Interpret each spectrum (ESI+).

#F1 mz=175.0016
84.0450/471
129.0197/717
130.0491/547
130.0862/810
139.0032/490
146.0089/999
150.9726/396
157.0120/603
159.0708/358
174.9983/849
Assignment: No formula scored well. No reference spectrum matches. RT = 29 s

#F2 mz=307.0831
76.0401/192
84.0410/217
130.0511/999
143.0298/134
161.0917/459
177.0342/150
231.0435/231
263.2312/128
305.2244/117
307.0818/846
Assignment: Low-mass fragments fit 76.0401 C2H6NO2+. No formula scored well. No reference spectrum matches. RT = 51 s

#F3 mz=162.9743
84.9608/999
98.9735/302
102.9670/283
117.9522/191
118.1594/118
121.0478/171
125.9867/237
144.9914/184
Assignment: Likely inorganic or metal-containing ion. RT = 40 s

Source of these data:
Organism or sample type: Mus musculus
Mass spectrometer: maXis
Run details: health: autism spectrum disorder model
Study: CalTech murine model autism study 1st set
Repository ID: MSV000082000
